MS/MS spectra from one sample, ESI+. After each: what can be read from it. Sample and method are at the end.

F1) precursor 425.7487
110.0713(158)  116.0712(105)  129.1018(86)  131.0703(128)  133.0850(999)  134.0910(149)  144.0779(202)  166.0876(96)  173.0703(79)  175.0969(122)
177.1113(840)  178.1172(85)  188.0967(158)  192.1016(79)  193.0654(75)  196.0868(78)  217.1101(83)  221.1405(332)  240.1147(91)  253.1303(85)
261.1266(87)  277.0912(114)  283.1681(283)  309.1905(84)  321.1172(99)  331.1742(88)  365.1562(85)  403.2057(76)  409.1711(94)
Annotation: By mass alone: 131.0703 C6H11O3+, 129.1018 C6H13N2O+. Observed at 3.6 min.

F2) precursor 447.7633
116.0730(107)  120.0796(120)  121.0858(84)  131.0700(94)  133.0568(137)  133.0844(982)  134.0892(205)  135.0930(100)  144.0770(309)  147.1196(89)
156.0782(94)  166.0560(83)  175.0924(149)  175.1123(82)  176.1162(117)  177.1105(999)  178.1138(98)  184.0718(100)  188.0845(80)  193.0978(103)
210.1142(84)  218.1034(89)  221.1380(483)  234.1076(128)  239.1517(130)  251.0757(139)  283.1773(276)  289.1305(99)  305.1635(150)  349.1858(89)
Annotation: By mass alone: 131.0700 C6H11O3+, 121.0858 C5H13O3+, 120.0796 C8H10N+. Observed at 3.6 min.

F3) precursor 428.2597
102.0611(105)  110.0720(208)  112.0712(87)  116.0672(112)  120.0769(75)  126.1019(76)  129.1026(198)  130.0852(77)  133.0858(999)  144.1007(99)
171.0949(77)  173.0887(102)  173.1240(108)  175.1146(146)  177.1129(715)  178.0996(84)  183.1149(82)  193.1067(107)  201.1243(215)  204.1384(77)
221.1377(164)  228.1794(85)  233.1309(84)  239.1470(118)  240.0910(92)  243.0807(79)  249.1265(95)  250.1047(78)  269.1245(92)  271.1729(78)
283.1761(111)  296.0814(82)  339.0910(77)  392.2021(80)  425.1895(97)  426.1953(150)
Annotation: By mass alone: 133.0858 C6H13O3+, 126.1019 C6H12N3+. Observed at 3.6 min.

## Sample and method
Source given for the study: animalia
Acquired on: maXis
Preparation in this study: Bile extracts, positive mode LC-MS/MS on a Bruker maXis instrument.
Method: positive mode LC-MS/MS, maXis
Material: bile
Data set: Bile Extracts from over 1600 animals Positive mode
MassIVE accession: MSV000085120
